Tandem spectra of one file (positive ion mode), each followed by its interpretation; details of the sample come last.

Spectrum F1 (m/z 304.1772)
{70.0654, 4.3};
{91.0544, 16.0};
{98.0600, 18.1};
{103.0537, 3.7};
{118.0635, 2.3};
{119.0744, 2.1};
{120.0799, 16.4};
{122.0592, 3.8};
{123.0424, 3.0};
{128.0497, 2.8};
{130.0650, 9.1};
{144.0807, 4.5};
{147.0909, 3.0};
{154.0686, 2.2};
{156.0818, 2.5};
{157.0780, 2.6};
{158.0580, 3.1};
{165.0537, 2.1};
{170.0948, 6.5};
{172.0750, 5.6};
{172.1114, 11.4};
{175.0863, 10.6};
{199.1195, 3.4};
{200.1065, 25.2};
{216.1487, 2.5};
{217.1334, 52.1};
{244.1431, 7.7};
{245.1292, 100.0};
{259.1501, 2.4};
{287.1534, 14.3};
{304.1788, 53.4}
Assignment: Likely N=C(N)NCCCC1NC(=O)C(Cc2ccccc2)NC1=O or a close isomer (C15H21N5O2, [M+H]+). Likely class: Carboxylic acids and derivatives. Observed at 142 s.
Chance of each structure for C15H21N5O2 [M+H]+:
- N=C(N)NCCCC1NC(=O)C(Cc2ccccc2)NC1=O: 77%
- none of these: 23%
Peaks:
- 70.0654 = C4H8N+
- 91.0544 = C7H7+
- 98.0600 = C5H8NO+
- 120.0799 = C8H10N+
- 130.0650 = C9H8N+
- 144.0807 = C10H10N+
- 172.0750 = C11H10NO+
- 172.1114 = C12H14N+
- 175.0863 = C10H11N2O+
- 200.1065 = C13H14NO+
- 217.1334 = C13H17N2O+ loss of C2H5N3O
- 244.1431 = C14H18N3O+ loss of CH4N2O
- 245.1292 = C14H17N2O2+ loss of CH5N3
- 304.1788 = precursor

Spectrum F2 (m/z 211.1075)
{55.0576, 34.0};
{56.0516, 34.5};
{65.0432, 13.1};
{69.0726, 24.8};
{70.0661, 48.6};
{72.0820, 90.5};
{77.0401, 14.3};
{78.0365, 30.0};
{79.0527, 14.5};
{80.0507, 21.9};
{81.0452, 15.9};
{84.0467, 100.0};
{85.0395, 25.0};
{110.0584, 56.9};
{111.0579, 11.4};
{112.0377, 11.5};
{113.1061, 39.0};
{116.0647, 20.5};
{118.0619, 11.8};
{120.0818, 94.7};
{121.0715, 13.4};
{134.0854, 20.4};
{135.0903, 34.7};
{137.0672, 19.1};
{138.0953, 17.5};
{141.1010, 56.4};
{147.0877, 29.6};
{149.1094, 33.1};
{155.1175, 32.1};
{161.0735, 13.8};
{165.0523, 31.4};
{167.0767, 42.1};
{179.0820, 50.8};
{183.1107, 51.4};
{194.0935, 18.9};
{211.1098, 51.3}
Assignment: Mass differences fit CH4O to 179.0820. Low-mass fragments fit 120.0818 C8H10N+, 85.0395 C3H5N2O+, 81.0452 C4H5N2+, 80.0507 C5H6N+, 72.0820 C4H10N+, 70.0661 C4H8N+. Observed at 143 s.

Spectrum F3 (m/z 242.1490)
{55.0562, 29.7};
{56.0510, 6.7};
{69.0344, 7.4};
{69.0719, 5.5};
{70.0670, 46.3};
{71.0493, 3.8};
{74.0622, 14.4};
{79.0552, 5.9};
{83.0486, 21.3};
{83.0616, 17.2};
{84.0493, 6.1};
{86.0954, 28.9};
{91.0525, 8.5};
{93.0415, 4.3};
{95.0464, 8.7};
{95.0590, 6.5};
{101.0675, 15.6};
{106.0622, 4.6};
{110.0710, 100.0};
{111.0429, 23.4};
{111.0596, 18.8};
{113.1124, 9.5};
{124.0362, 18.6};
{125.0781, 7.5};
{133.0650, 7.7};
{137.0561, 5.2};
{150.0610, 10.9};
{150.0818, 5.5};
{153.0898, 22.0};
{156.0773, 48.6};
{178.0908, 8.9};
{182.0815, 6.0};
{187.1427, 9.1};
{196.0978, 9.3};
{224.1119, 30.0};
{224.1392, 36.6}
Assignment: Ion formula probably C11H20N3O3+. Observed at 143 s.
Peaks:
- 69.0344 = C4H5O+
- 79.0552 = C6H7+
- 83.0486 = C5H7O+
- 83.0616 = C4H7N2+
- 86.0954 = C5H12N+
- 110.0710 = C5H8N3+
- 111.0429 = C4H5N3O+•
- 133.0650 = C9H9O+
- 153.0898 = C7H11N3O+•
- 156.0773 = C6H10N3O2+ loss of C5H10O
- 182.0815 = C9H12NO3+ loss of C2H8N2
- 196.0978 = C10H14NO3+ loss of CH6N2
- 224.1392 = C11H18N3O2+ loss of H2O

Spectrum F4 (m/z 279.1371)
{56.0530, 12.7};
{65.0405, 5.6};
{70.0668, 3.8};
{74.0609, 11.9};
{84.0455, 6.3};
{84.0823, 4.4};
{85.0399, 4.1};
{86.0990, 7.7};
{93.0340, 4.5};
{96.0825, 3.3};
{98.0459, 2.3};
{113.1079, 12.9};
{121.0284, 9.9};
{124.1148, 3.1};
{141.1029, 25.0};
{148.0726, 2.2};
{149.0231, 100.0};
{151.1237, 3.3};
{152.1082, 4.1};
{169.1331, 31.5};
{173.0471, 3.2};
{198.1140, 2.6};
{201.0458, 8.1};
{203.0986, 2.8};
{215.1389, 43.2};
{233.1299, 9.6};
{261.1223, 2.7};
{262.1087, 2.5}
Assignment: Formula candidates: C11H23N2O4S+ (score 0.69, explains 74%). If right, neutral C11H22N2O4S, [M+H]+. Assuming C11H23N2O4S+: fragment formulas: 215.1389 C10H19N2O3+, 169.1331 C9H17N2O+, 152.1082 C9H14NO+, 149.0231 C8H5O3+, 141.1029 C7H13N2O+, 121.0284 C7H5O2+, 113.1079 C6H13N2+, 93.0340 C6H5O+, 85.0399 C3H5N2O+, 84.0455 C4H6NO+, 74.0609 C3H8NO+. Observed at 143 s.

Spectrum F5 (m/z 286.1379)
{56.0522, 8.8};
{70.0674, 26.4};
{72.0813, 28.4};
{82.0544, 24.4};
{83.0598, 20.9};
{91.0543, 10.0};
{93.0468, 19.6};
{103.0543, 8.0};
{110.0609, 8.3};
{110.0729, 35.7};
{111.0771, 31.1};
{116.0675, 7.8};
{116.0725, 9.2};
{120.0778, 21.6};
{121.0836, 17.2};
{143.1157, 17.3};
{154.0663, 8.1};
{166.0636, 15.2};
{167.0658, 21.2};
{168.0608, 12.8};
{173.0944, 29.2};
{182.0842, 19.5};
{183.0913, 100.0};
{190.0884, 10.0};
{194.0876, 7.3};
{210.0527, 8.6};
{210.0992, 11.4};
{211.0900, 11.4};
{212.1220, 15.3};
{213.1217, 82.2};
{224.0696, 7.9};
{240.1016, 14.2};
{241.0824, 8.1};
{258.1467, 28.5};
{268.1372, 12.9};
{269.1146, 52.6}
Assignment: Ion formula probably C12H20N3O5+. This scan alone may not settle the call. Observed at 143 s.

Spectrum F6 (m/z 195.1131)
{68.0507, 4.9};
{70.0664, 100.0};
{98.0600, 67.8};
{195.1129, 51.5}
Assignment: Composition C10H15N2O2+; not identified further. Observed at 144 s.

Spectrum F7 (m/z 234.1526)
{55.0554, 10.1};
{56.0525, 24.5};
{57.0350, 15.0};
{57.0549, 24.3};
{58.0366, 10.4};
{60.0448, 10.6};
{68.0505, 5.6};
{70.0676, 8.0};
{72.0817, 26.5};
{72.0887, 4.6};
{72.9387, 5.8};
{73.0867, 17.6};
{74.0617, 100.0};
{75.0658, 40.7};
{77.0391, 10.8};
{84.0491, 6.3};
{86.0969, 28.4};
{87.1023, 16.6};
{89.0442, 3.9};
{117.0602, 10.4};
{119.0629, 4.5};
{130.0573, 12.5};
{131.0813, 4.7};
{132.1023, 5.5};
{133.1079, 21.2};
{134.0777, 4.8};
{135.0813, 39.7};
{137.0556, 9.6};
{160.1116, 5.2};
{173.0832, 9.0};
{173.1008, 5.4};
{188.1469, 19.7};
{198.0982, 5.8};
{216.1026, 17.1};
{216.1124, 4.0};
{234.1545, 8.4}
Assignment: Mass differences fit CH2O2 to 188.1469. Low-mass fragments fit 86.0969 C5H12N+, 72.0817 C4H10N+, 60.0448 C2H6NO+, 55.0554 C4H7+. Observed at 145 s.

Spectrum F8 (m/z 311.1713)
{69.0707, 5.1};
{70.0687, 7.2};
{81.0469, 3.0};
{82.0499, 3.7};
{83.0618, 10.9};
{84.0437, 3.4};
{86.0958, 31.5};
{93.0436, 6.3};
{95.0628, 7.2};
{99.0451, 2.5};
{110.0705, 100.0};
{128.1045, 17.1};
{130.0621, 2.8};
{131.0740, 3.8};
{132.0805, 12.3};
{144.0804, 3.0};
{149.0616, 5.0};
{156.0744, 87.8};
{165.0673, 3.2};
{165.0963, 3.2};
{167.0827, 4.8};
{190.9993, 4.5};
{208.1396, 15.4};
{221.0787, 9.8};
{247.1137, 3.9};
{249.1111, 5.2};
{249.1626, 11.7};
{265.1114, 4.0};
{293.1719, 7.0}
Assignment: Low-mass fragments fit 132.0805 C9H10N+, 86.0958 C5H12N+, 69.0707 C5H9+. Observed at 145 s.

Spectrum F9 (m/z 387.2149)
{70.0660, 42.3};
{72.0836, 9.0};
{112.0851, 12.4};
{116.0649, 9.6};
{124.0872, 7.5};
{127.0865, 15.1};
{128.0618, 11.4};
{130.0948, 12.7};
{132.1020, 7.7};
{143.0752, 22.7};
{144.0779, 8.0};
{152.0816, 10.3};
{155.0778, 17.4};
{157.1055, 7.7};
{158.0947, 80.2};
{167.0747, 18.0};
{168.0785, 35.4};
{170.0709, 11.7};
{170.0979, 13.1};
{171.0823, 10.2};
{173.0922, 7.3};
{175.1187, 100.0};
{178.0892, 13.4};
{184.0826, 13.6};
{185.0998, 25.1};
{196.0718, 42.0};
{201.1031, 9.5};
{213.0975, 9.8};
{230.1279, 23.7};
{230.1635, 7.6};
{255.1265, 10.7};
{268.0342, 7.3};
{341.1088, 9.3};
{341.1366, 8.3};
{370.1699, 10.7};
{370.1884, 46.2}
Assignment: Mass differences fit NH3 to 370.1884. Low-mass fragments fit 70.0660 C4H8N+. Observed at 145 s.

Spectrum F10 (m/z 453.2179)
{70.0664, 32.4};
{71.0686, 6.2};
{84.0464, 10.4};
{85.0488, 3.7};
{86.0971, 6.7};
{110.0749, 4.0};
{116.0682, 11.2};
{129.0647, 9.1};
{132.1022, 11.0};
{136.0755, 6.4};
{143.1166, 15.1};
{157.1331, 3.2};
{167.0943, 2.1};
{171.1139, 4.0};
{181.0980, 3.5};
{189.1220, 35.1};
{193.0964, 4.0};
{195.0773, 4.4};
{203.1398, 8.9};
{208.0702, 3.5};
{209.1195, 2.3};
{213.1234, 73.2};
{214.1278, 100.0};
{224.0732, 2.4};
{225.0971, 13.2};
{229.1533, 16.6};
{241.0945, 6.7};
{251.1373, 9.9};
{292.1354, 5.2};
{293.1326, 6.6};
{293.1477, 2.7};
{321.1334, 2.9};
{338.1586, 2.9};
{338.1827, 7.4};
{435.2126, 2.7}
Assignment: Likely formula C20H29N5O7 ([M+H]+, ion C20H30N5O7+). What was isolated is the M+1 isotope of that ion. Observed at 145 s.

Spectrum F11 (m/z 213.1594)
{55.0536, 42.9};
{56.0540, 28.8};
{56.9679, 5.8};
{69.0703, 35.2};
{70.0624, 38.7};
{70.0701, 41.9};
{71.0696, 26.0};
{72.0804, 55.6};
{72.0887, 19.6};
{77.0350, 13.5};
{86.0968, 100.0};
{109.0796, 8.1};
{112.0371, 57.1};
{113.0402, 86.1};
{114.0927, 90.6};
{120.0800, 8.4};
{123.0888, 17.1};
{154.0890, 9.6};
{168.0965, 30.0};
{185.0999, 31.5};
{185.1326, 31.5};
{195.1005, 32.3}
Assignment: Composition C11H21N2O2+; not identified further. Observed at 146 s.

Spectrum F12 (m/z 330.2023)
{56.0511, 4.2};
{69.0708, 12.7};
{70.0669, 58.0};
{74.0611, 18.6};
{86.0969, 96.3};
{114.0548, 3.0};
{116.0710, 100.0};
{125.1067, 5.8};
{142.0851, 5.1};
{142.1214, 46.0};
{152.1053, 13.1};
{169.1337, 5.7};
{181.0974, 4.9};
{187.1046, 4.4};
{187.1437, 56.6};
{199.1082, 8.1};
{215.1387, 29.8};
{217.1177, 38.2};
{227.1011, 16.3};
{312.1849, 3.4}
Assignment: Tentatively Ile-Thr-Pro, CCC(C)C(N)C(=O)NC(C(=O)N1CCCC1C(=O)O)C(C)O or a related isomer (C15H27N3O5, [M+H]+). Likely class: Carboxylic acids and derivatives. Observed at 147 s.
Chance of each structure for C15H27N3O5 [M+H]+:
- Ile-Thr-Pro, CCC(C)C(N)C(=O)NC(C(=O)N1CCCC1C(=O)O)C(C)O: 25%
- Leu-Thr-Pro, CC(C)CC(N)C(=O)NC(C(=O)N1CCCC1C(=O)O)C(C)O: 13%
- none of these: 62%
Peaks:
- 69.0708 = C5H9+
- 74.0611 = C3H8NO+
- 86.0969 = C5H12N+
- 116.0710 = C5H10NO2+
- 125.1067 = C7H13N2+
- 169.1337 = C9H17N2O+
- 181.0974 = C9H13N2O2+
- 187.1437 = C9H19N2O2+
- 199.1082 = C9H15N2O3+
- 215.1387 = C10H19N2O3+
- 217.1177 = C9H17N2O4+

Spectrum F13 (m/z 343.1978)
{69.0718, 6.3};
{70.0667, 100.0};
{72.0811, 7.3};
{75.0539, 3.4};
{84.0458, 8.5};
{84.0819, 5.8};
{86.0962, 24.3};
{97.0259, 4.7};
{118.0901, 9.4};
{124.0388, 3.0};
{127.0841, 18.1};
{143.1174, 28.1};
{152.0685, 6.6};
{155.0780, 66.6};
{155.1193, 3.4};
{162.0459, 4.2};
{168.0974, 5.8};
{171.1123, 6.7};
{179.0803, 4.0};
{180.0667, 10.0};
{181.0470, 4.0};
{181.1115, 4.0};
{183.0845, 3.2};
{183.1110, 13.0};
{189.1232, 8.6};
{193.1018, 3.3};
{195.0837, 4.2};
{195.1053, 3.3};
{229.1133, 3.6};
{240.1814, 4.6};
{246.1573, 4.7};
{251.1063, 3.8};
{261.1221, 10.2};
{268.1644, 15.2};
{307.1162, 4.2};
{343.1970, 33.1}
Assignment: Likely formula C15H26N4O5 ([M+H]+, ion C15H27N4O5+). Likely class: Polypeptides. Observed at 149 s.
Peaks:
- 72.0811 = C4H10N+
- 84.0819 = C5H10N+
- 86.0962 = C5H12N+
- 143.1174 = C7H15N2O+
- 168.0974 = C4H14N3O4+
- 171.1123 = C8H15N2O2+
- 180.0667 = C9H10NO3+
- 189.1232 = C8H17N2O3+
- 261.1221 = C14H17N2O3+ loss of CH10N2O2
- 268.1644 = C13H22N3O3+ loss of C2H5NO2
- 343.1970 = precursor

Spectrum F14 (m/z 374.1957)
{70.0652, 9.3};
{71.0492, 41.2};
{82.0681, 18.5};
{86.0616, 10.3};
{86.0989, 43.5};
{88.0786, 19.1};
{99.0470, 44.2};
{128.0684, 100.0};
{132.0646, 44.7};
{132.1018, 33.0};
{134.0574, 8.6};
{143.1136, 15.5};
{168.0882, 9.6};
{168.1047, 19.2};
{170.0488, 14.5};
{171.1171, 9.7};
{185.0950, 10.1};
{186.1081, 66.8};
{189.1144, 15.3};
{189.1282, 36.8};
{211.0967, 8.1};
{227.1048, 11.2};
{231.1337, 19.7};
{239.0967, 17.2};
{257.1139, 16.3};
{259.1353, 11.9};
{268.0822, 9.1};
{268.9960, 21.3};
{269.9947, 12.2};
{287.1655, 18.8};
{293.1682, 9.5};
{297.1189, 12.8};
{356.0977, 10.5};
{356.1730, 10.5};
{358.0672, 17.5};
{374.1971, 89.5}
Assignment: Low-mass fragments fit 171.1171 C13H15+, 132.0646 C5H10NO3+, 70.0652 C4H8N+. Observed at 149 s.

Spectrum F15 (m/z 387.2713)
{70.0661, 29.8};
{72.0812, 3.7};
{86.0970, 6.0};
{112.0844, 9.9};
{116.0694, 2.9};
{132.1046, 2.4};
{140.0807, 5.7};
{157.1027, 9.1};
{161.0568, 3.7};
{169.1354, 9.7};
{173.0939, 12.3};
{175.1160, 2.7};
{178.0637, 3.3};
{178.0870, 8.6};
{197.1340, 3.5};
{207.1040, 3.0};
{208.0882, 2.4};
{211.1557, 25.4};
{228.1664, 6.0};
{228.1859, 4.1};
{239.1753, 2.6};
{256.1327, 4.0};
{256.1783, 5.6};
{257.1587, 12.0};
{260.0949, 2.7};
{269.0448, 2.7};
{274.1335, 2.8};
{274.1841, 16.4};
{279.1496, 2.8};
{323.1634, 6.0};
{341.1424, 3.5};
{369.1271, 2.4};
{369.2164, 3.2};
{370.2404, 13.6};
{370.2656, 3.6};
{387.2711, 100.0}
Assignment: Ion formula probably C17H35N6O4+. Observed at 149 s.
Chance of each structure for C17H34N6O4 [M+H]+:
- Arg-Val-Ile, CCC(C)C(NC(=O)C(NC(=O)C(N)CCCN=C(N)N)C(C)C)C(=O)O: 19%
- Val-Arg-Ile, CCC(C)C(NC(=O)C(CCCN=C(N)N)NC(=O)C(N)C(C)C)C(=O)O: 18%
- Ile-Arg-Val, CCC(C)C(N)C(=O)NC(CCCN=C(N)N)C(=O)NC(C(=O)O)C(C)C: 5%
- isoleucylvalylarginine, CCC(C)C(N)C(=O)NC(C(=O)NC(CCCN=C(N)N)C(=O)O)C(C)C: 5%
- Val-Arg-Leu, CC(C)CC(NC(=O)C(CCCN=C(N)N)NC(=O)C(N)C(C)C)C(=O)O: 4%
- none of these: 49%
Peaks:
- 70.0661 = C4H8N+
- 72.0812 = C4H10N+
- 86.0970 = C5H12N+
- 173.0939 = C10H11N3+•
- 178.0637 = C10H10O3+•
- 178.0870 = C10H12NO2+
- 208.0882 = C13H10N3+
- 211.1557 = C10H19N4O+
- 239.1753 = C13H23N2O2+
- 256.1783 = C11H22N5O2+
- 387.2711 = precursor

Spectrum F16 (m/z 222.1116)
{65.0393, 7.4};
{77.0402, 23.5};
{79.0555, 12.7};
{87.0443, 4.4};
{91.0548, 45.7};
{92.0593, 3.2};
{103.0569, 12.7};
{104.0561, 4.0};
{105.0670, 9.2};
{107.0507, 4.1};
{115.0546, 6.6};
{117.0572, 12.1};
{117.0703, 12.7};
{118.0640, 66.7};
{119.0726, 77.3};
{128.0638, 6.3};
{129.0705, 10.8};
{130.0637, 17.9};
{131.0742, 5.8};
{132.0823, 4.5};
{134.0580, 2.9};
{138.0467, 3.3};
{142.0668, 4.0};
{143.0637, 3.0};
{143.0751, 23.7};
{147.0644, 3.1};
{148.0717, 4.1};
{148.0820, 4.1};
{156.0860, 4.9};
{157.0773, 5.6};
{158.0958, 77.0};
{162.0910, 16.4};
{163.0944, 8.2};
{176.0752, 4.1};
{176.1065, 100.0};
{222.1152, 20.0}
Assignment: Tentatively 2-(2-oxopropylamino)-3-phenylpropanoic acid, CC(=O)CNC(Cc1ccccc1)C(=O)O (C12H15NO3, [M+H]+). Likely class: Carboxylic acids and derivatives. Observed at 150 s.
Chance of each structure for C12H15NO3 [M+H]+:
- 2-(2-oxopropylamino)-3-phenylpropanoic acid, CC(=O)CNC(Cc1ccccc1)C(=O)O: 62%
- none of these: 38%
Peaks:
- 65.0393 = C5H5+
- 79.0555 = C6H7+
- 87.0443 = C4H7O2+
- 91.0548 = C7H7+
- 115.0546 = C9H7+
- 117.0572 = C8H7N+•
- 117.0703 = C9H9+
- 119.0726 = C8H9N+•
- 129.0705 = C10H9+ loss of C2H7NO3
- 158.0958 = C11H12N+ loss of CH2O2 + H2O
- 162.0910 = C10H12NO+ loss of C2H4O2
- 176.1065 = C11H14NO+ loss of CH2O2
- 222.1152 = precursor

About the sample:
Source given for the study: vinegar
Acquired on: Agilent 5977B,  TripleTOF5600
Material: commercial vinegar
Study: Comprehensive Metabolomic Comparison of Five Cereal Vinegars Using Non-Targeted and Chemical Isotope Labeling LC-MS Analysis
Keywords: GC-MS, LC-MS
